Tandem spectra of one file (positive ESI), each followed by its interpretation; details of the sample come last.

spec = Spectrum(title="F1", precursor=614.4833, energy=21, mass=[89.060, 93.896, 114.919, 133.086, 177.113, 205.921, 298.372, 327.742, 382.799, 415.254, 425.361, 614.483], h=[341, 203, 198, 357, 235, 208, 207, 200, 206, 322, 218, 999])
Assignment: Best ion formula, uncertain: C31H68NO10+. Eluted at 1029 s.

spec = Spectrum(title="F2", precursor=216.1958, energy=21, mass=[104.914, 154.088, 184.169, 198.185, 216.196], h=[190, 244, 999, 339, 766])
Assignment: Ion C12H26NO2+, likely [M+H]+ of C12H25NO2; structure open. (p = 0.78). Eluted at 1049 s.
Peak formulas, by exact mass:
184.169: C11H22NO+ loss of CH4O
198.185: C12H24NO+ loss of H2O
216.196: C12H26NO2+ precursor

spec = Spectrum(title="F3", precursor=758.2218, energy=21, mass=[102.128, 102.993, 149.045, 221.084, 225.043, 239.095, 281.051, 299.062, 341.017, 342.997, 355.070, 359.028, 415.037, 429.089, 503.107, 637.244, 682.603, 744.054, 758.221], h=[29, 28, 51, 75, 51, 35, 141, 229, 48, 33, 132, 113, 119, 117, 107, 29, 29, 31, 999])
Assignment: No annotation. Eluted at 1075 s.

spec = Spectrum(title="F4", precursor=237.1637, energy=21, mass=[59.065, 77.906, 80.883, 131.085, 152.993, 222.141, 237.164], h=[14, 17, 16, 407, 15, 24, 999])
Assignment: Best ion formula, uncertain: C18H21+. (p = 0.88). Eluted at 1079 s.
Peak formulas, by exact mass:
131.085: C10H11+ loss of C8H10
237.164: C18H21+ precursor

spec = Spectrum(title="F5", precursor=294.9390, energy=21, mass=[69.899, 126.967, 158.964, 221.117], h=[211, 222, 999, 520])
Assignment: Likely inorganic or metal-containing ion. (p = 0.65). Eluted at 1093 s.

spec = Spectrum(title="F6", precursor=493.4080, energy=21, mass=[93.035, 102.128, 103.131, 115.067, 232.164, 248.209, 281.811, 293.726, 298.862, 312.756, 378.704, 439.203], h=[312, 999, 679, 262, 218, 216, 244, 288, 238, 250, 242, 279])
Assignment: Best ion formula, uncertain: C30H54NO4+. What was isolated is the M+1 isotope of that ion. Eluted at 1144 s.

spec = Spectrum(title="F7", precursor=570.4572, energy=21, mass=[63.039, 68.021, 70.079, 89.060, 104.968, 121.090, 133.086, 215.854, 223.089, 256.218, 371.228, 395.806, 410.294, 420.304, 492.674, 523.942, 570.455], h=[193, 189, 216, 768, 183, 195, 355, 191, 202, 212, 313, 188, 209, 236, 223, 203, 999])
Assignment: Unassigned. Eluted at 1154 s.

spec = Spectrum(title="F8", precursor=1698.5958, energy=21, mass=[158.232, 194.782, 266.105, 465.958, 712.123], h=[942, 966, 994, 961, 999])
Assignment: Best ion formula, uncertain: C82H94Cl2N13O23+. Some main peaks are unassigned, so the spectrum may be mixed. Eluted at 1158 s.

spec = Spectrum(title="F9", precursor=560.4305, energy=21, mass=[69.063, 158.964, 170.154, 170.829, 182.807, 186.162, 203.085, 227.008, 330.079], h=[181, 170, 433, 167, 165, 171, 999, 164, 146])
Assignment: Formula candidates: C34H58NO5+ 0.52. Under C34H58NO5+: fragments: 203.085 C16H11+, 170.154 C10H20NO+. Eluted at 1165 s.

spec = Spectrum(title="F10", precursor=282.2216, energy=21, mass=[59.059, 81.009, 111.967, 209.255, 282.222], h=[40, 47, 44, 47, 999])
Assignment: Best ion formula, uncertain: C20H28N+. Eluted at 1195 s.

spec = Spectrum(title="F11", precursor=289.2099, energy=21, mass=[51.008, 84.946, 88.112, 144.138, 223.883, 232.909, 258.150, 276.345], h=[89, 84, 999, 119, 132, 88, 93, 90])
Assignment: Not annotated. Eluted at 1213 s.

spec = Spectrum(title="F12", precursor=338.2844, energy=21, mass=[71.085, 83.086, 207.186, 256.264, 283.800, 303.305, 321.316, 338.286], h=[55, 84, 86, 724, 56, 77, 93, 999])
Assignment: Not annotated. The spectrum may be mixed. Eluted at 1227 s.

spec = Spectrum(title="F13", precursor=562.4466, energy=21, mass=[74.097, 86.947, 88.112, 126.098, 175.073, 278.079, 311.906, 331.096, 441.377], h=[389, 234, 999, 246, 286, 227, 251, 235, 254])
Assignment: No confident match or formula. Eluted at 1243 s.

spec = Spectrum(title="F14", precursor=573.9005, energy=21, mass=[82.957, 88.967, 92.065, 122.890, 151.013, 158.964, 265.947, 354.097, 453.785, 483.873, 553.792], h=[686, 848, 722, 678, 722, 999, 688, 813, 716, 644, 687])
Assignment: Likely inorganic or metal-containing ion. (p = 0.65). Eluted at 1244 s.

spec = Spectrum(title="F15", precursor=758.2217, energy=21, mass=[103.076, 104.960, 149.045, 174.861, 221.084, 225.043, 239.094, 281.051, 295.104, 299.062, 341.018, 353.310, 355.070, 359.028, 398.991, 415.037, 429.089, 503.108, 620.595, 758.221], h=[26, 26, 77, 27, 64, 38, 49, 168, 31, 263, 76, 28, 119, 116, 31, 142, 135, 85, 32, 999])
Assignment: No confident match or formula. Eluted at 1251 s.

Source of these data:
Organism or sample type: Homo sapiens; human cytomegalovirus
MS platform: Thermo Orbitrap Exploris 240
Run details: time: 72 hours post infection; strain: primary human foreskin fibroblasts (HFF); treatment: HCMV infection with phosphonoacetic acid; dose: 100 ug/mL; material: cultured primary fibroblast cells; method: positive mode, reversed phase C18
Dataset: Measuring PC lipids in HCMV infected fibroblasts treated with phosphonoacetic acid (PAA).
